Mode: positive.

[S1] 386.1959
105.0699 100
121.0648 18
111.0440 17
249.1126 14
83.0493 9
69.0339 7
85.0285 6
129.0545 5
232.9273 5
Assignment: C22H28NO5+; most likely C22H24O5 as [M+NH4]+. No structure assigned. Observed at 5.9 min.
Peak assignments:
  69.0339 C4H5O+
  83.0493 C5H7O+
  85.0285 C4H5O2+
  105.0699 C8H9+
  111.0440 C6H7O2+
  121.0648 C8H9O+
  129.0545 C6H9O3+
  249.1126 C14H17O4+
Structure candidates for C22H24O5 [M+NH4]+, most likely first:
  12% Cc1ccc(C2OCC3OC4COC(c5ccc(C)cc5)OC4C3O2)cc1 (in silico)
  88% other

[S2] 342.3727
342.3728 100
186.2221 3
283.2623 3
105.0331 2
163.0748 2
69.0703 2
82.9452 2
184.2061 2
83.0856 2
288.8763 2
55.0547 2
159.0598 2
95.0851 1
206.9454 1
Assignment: Best ion formula, uncertain: C22H48NO+. Observed at 5.9 min.

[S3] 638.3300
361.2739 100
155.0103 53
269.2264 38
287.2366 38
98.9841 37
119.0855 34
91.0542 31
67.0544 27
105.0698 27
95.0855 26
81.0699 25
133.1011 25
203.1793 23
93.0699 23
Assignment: Tentatively the lipid LPI 20:4 (C29H49O12P, [M+NH4]+). Observed at 5.9 min.
Peak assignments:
  67.0544 C5H7+
  81.0699 C6H9+
  91.0542 C7H7+
  93.0699 C7H9+
  95.0855 C7H11+
  98.9841 H4O4P+
  105.0698 C8H9+
  119.0855 C9H11+
  133.1011 C10H13+
  155.0103 C3H8O5P+
  203.1793 C15H23+
  269.2264 C20H29+
  287.2366 C20H31O+
  361.2739 C23H37O3+
